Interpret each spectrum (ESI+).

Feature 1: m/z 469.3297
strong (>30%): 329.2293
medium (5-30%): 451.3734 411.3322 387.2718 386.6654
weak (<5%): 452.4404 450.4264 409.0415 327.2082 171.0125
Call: Tentative composition C28H46NaO4+. This scan alone may not settle the call. Eluted at 1839 s.

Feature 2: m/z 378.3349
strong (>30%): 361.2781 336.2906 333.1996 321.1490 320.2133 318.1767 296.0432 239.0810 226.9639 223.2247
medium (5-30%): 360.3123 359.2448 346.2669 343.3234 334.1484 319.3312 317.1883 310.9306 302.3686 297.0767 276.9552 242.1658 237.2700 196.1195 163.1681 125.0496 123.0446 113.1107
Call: Composition C22H45NNaO2+; not identified further. This ion alone may not settle the call. Some main peaks are unassigned, so the spectrum may be mixed. Eluted at 1840 s.

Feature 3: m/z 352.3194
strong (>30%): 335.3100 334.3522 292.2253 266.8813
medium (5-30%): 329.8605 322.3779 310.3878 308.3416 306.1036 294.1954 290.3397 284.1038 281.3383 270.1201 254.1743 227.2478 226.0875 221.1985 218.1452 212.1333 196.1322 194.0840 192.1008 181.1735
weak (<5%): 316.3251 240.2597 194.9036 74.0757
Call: Tentative composition C20H43NNaO2+. This ion alone may not settle the call. Some main peaks are unassigned, so the spectrum may be mixed. Eluted at 1840 s.

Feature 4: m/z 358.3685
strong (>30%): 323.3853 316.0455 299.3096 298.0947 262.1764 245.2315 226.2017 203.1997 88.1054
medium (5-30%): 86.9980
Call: Tentative composition C22H48NO2+. Eluted at 1842 s.

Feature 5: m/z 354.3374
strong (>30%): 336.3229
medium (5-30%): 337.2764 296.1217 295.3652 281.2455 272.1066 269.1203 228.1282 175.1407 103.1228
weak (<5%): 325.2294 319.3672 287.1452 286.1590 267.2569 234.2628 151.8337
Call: Composition C22H44NO2+; not identified further. This scan alone may not settle the call. Eluted at 1843 s.

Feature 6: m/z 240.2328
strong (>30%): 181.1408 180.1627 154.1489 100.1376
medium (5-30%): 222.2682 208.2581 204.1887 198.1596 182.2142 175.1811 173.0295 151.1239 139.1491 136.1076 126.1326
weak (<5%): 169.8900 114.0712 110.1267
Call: Tentative composition C15H30NO+. This scan alone may not settle the call. Some main peaks are unassigned, so the spectrum may be mixed. Eluted at 1843 s.

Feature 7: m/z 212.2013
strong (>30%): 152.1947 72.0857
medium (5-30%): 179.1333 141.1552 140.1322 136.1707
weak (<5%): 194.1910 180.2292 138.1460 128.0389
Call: Tentative composition C13H26NO+. This scan alone may not settle the call. Some main peaks are unassigned, so the spectrum may be mixed. Eluted at 1846 s.

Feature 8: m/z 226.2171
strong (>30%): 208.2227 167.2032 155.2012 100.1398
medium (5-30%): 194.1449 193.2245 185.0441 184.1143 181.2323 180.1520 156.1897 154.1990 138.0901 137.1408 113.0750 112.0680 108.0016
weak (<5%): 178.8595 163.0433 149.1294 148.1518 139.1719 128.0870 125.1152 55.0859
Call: Tentative composition C14H28NO+. This scan alone may not settle the call. Some main peaks are unassigned, so the spectrum may be mixed. Eluted at 1847 s.

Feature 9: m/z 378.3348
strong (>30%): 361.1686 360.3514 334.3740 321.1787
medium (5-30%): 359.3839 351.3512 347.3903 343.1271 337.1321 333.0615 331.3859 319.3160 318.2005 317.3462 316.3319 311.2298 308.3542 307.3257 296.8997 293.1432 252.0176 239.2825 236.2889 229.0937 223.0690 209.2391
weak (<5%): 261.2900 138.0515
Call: Composition C22H45NNaO2+; not identified further. This ion alone may not settle the call. Some main peaks are unassigned, so the spectrum may be mixed. Eluted at 1849 s.

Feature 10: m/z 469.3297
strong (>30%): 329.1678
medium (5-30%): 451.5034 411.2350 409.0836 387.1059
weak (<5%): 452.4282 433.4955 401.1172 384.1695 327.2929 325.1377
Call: Tentative composition C28H46NaO4+. This scan alone may not settle the call. Some main peaks are unassigned, so the spectrum may be mixed. Eluted at 1849 s.

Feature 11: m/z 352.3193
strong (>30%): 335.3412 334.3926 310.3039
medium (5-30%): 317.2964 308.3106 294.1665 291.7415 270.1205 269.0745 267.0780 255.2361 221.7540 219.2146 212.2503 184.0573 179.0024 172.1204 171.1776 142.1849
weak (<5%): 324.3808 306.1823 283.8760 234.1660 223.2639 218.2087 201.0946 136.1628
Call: Tentative composition C20H43NNaO2+. This ion alone may not settle the call. Some main peaks are unassigned, so the spectrum may be mixed. Eluted at 1850 s.

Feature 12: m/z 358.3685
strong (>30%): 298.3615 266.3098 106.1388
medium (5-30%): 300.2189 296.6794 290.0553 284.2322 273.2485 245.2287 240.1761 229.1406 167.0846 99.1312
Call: Tentative composition C22H48NO2+. Some main peaks are unassigned, so the spectrum may be mixed. Eluted at 1851 s.

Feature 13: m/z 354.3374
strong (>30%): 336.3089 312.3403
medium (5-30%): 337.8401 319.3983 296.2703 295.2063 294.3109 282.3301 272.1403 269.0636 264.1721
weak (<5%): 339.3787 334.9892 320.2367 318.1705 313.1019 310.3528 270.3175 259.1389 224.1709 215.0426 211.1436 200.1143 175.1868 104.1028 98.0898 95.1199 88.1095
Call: Tentative composition C22H44NO2+. Some main peaks are unassigned, so the spectrum may be mixed. Eluted at 1852 s.

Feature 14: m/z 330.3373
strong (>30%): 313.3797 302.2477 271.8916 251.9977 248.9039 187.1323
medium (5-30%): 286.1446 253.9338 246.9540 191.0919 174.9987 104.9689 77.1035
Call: Composition C20H44NO2+; not identified further. Some main peaks are unassigned, so the spectrum may be mixed. Eluted at 1854 s.

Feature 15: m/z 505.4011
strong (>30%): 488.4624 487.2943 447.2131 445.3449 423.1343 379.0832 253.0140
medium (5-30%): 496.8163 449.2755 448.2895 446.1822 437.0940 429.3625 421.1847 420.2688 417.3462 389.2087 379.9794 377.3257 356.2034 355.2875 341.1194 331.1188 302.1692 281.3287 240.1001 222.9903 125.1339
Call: Tentative composition C30H53N2O4+. This scan alone may not settle the call. Some main peaks are unassigned, so the spectrum may be mixed. Eluted at 1855 s.

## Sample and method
Organism: Homo sapiens
Mass spectrometer: LTQ Orbitrap Velos
Run details: material: cells; time: 48 h; strain: HEK293T
Title: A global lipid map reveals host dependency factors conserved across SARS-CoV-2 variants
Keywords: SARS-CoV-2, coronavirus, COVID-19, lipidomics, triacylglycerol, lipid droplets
